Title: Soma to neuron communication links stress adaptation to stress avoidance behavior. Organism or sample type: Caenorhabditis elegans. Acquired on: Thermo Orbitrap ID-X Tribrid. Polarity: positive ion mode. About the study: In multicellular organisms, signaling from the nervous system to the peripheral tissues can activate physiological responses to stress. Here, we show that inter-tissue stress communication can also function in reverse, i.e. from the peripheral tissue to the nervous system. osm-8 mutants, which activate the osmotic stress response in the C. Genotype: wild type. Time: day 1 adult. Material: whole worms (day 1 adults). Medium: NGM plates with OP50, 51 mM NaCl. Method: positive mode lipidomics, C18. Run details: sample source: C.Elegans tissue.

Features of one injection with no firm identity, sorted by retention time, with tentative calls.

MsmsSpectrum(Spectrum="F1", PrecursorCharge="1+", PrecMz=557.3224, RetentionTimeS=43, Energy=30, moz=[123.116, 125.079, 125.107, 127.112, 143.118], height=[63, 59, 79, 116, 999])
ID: Tentative formulas, best first: C31H45N2O7+ (72% of fragment height). Fragments with one fitting formula: 143.118 C7H15N2O+, 125.107 C7H13N2+, 123.116 C9H15+.

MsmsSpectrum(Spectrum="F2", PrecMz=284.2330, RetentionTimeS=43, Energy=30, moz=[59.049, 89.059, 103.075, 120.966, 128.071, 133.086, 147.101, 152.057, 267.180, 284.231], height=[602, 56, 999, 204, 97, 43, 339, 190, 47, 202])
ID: Fragments with one fitting formula: 128.071 C6H10NO2+, 103.075 C5H11O2+, 89.059 C4H9O2+, 59.049 C3H7O+. The spectrum may be mixed.

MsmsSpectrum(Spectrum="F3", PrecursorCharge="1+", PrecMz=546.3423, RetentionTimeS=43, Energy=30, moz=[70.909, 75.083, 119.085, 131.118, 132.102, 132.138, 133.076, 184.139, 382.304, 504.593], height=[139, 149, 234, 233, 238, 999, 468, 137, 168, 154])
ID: Fragments with one fitting formula: 133.076 C8H9N2+, 132.138 C7H18NO+, 132.102 C6H14NO2+, 119.085 C9H11+.

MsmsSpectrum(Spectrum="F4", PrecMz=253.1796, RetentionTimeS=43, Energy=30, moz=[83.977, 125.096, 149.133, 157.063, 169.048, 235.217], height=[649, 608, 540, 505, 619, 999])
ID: Ion formula probably C15H25O3+. A better scan would help confirm this. The spectrum may be mixed.

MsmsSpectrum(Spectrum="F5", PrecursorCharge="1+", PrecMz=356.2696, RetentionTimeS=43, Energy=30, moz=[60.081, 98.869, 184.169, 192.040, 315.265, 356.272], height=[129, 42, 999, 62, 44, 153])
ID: Tentative formulas, best first: C22H34N3O+ (48% of fragment height). If right, neutral C22H33N3O, [M+H]+. If C22H34N3O+: fragments: 184.169 C11H22NO+, 60.081 C3H10N+.

MsmsSpectrum(Spectrum="F6", PrecursorCharge="1+", PrecMz=296.1578, RetentionTimeS=44, Energy=30, moz=[70.986, 173.129, 195.111, 209.126, 264.131, 296.158], height=[8, 19, 13, 41, 24, 999], ann=["", "", "C8H16N2NaO2+ loss of C4H7NO2", "C9H18N2NaO2+ loss of C3H5NO2", "C11H19N3NaO3+ loss of CH4O", "C12H23N3NaO4+ (precursor)"])
ID: Ion formula probably C12H23N3NaO4+. Confidence 0.54.

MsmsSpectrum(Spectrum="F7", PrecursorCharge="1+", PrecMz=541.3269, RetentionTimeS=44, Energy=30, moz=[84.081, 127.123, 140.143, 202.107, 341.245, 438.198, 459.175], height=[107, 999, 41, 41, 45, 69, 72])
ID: Tentative formulas, best first: C31H45N2O6+ (70% of fragment height). If C31H45N2O6+: peaks explained: 202.107 C9H16NO4+, 140.143 C9H18N+, 127.123 C7H15N2+, 84.081 C5H10N+.

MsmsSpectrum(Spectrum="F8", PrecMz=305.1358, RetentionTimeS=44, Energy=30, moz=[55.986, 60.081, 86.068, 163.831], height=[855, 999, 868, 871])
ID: The ion is C12H26KO6+. This ion alone may not settle the call.

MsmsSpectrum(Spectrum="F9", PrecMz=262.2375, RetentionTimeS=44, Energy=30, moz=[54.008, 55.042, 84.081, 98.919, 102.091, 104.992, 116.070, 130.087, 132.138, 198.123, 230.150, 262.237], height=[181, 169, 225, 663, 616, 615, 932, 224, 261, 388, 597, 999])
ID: Fragments with one fitting formula: 132.138 C7H18NO+, 102.091 C5H12NO+. The spectrum may be mixed.

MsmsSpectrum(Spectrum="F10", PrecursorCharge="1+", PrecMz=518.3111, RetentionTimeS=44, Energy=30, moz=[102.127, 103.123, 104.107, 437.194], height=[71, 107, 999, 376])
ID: Fragments with one fitting formula: 104.107 C5H14NO+, 103.123 C5H15N2+, 102.127 C6H16N+.

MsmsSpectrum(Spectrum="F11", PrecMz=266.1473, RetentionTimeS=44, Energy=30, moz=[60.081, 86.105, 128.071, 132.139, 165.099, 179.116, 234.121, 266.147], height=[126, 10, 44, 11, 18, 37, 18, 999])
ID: Tentative formulas, best first: C11H21N3NaO3+ (83% of fragment height). Precursor loses CH4O to 234.121. Fragments with one fitting formula: 128.071 C6H10NO2+, 60.081 C3H10N+.

MsmsSpectrum(Spectrum="F12", PrecMz=271.2377, RetentionTimeS=44, Energy=30, moz=[58.065, 81.070, 84.081, 102.091, 104.992, 115.039, 123.117, 130.122, 133.049, 140.143, 271.239], height=[999, 40, 73, 91, 79, 60, 422, 41, 47, 170, 189], ann=["C3H8N+", "C6H9+ loss of C9H22N2O2", "C5H10N+ loss of C10H21NO2", "C5H12NO+ loss of C10H19NO", "", "", "C9H15+ loss of C6H16N2O2", "C7H16NO+ loss of C8H15NO", "", "C9H18N+ loss of C6H13NO2", "C15H31N2O2+ (precursor)"])
ID: C15H31N2O2+; most likely C15H30N2O2 as [M+H]+. No structure assigned. Confidence 0.89. The spectrum may be mixed.

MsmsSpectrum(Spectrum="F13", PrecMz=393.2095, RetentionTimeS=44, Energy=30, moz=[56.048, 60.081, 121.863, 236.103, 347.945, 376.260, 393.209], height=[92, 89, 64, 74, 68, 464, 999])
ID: The ion is C16H34NaO9+. This ion alone may not settle the call.

MsmsSpectrum(Spectrum="F14", PrecMz=314.1961, RetentionTimeS=44, Energy=30, moz=[58.065, 60.081, 74.913, 78.054, 102.091, 103.929, 123.117, 140.144, 159.065, 216.123, 288.104], height=[254, 170, 63, 71, 79, 58, 118, 85, 119, 999, 70], ann=["C3H8N+", "C3H10N+", "", "", "C5H12NO+", "", "C9H15+ loss of C7H13NO5", "C9H18N+ loss of C7H10O5", "C7H11O4+ loss of C9H17NO", "C10H18NO4+ loss of C6H10O", ""])
ID: Ion formula probably C16H28NO5+. Confidence 0.90. The spectrum may be mixed.

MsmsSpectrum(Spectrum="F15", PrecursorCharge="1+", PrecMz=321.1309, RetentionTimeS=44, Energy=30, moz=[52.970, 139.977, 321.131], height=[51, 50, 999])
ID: The ion is C12H26KO7+. This ion alone may not settle the call.

MsmsSpectrum(Spectrum="F16", PrecursorCharge="1+", PrecMz=531.3425, RetentionTimeS=44, Energy=30, moz=[100.112, 101.096, 104.992, 117.102, 117.138, 118.122, 118.835, 120.966, 186.996, 202.970, 268.999, 284.973], height=[161, 76, 63, 120, 314, 999, 51, 313, 201, 389, 106, 231], ann=["C6H14N+", "C6H13O+", "", "C5H13N2O+", "C6H17N2+", "C6H16NO+", "", "", "", "", "", ""])
ID: Ion formula probably C30H47N2O6+. This ion alone may not settle the call. Confidence 0.79.

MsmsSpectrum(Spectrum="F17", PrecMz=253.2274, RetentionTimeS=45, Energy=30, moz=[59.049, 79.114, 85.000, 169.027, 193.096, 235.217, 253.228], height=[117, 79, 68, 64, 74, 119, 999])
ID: The ion is C15H29N2O+. A better scan would help confirm this.

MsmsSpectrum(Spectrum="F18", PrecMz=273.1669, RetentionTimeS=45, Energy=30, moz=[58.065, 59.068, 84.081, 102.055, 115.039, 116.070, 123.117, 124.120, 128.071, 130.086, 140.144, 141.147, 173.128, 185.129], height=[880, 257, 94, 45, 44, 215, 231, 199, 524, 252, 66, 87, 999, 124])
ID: Ion formula probably C12H26NaO5+. This ion alone may not settle the call. Much of the strong signal is not assigned to this ion. The spectrum may be mixed.

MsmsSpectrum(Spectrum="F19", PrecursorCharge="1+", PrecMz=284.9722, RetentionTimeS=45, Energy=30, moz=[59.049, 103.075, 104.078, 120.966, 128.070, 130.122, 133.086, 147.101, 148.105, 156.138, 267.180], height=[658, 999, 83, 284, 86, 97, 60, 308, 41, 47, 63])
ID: Fragments with one fitting formula: 59.049 C3H7O+. The spectrum may be mixed.
